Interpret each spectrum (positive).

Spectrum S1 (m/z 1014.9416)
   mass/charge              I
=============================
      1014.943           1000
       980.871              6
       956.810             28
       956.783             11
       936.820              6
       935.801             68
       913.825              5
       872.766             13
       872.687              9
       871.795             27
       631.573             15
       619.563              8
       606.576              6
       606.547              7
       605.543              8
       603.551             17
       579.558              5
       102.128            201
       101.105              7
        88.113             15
Tentative composition C65H124NO6+. tR 655 s.
Peak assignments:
- 1014.943 C65H124NO6+ precursor
- 872.766 C55H102NO6+
- 871.795 C56H105NO5+•
- 603.551 C36H75O6+

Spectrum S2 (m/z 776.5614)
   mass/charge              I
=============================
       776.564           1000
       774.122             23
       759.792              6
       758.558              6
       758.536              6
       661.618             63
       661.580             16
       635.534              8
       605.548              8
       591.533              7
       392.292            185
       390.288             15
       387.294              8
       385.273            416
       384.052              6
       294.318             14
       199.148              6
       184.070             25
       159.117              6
No confident formula. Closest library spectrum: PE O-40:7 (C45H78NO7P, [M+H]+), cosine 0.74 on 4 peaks; too weak to name it. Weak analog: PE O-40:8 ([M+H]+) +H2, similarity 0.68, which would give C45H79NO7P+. tR 647 s.

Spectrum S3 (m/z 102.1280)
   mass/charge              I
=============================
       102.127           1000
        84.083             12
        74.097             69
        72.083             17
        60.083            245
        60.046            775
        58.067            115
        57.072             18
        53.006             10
Tentative composition C6H16N+. tR 658 s.

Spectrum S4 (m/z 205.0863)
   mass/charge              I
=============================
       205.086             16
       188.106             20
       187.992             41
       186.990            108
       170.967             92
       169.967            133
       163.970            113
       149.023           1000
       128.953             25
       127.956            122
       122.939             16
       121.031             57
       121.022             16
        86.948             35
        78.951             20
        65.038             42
Likely Monobutyl phthalate, CCCCOC(=O)c1ccccc1C(=O)O or a close isomer (C12H14O4, [M+H-H2O]+). Likely class: Benzene and substituted derivatives. tR 648 s.
Chance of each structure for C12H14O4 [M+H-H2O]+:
- 39% Monobutyl phthalate, CCCCOC(=O)c1ccccc1C(=O)O
- 61% not listed
Peak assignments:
- 205.086 C12H13O3+ precursor
- 149.023 C8H5O3+ (loss of C4H8)
- 65.038 C5H5+

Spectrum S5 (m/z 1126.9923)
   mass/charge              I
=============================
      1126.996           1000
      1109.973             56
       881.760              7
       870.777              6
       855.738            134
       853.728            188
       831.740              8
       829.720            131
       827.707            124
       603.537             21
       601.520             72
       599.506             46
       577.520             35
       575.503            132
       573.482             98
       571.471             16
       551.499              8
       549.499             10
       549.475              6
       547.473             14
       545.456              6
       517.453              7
Tentative composition C71H132NO8+. tR 661 s.

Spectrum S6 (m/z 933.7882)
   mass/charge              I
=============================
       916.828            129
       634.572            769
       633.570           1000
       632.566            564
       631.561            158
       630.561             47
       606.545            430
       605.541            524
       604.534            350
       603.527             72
Composition C59H106NaO6+; not identified further. Another ion of the same compound would help confirm this. tR 648 s.

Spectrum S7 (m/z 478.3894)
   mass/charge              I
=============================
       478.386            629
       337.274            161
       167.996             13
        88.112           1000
Tentative composition C29H52NO4+. tR 649 s.
Peak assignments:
- 478.386 C29H52NO4+ precursor
- 337.274 C21H37O3+
- 88.112 C5H14N+

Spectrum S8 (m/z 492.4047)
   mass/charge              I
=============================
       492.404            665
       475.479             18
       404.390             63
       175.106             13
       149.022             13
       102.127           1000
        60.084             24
Tentative composition C30H54NO4+. tR 659 s.
Peak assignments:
- 492.404 C30H54NO4+ precursor
- 404.390 C27H50NO+ (loss of C3H4O3)
- 102.127 C6H16N+

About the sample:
Organism: Mus musculus
Treatment: high-fat diet plus streptozotocin
Strain: C57BL/6
Time: 24 weeks of age
Material: sciatic nerve
Dataset: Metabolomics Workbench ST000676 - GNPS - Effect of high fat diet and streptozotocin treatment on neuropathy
